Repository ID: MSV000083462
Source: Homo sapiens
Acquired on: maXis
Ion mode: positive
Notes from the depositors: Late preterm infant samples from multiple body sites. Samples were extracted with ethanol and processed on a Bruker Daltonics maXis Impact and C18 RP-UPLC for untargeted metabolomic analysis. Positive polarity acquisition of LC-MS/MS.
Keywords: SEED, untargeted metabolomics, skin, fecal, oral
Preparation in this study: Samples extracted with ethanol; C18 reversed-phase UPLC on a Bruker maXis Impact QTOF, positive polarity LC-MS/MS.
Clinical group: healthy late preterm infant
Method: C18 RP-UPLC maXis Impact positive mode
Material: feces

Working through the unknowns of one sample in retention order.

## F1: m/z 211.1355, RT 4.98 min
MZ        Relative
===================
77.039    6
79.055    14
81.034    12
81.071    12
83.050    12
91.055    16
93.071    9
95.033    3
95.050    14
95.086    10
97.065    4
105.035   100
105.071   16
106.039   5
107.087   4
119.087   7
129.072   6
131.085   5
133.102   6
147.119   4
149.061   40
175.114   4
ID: Likely formula C12H18O3 ([M+H]+, ion C12H19O3+). This scan alone may not settle the call.
Peak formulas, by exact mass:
77.039 = C6H5+
79.055 = C6H7+
81.034 = C5H5O+
81.071 = C6H9+
83.050 = C5H7O+
91.055 = C7H7+
93.071 = C7H9+
95.050 = C6H7O+
95.086 = C7H11+
105.035 = C7H5O+
105.071 = C8H9+
107.087 = C8H11+
119.087 = C9H11+ loss of C3H8O3
131.085 = C10H11+ loss of C2H8O3
133.102 = C10H13+ loss of C2H6O3
149.061 = C9H9O2+ loss of C3H10O

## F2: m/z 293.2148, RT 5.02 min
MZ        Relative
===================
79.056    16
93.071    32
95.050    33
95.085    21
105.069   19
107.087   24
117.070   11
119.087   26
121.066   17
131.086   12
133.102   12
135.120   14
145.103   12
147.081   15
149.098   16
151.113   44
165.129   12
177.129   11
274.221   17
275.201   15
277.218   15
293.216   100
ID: Mass differences fit H2O to 275.201. Tentative formulas, best first: C18H29O3+ (87% of fragment height). If C18H29O3+: assigned ions: 275.201 C18H27O2+, 177.129 C12H17O+, 165.129 C11H17O+, 151.113 C10H15O+, 149.098 C10H13O+, 147.081 C10H11O+, 133.102 C10H13+, 131.086 C10H11+, 121.066 C8H9O+, 119.087 C9H11+, 117.070 C9H9+, 107.087 C8H11+, 105.069 C8H9+, 95.085 C7H11+, 95.050 C6H7O+, 93.071 C7H9+, 79.056 C6H7+.

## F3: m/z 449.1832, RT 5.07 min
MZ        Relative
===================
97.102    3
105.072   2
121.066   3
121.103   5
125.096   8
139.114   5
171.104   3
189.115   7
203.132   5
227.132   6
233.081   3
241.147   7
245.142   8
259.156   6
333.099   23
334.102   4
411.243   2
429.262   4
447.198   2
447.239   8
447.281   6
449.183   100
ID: Best ion formula, uncertain: C21H30NaO9+. This scan alone may not settle the call.
Peak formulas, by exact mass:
97.102 = C7H13+
105.072 = C8H9+
121.066 = C8H9O+
121.103 = C9H13+
125.096 = C8H13O+
189.115 = C9H17O4+
241.147 = C13H21O4+
259.156 = C13H23O5+
333.099 = C15H18NaO7+
449.183 = precursor
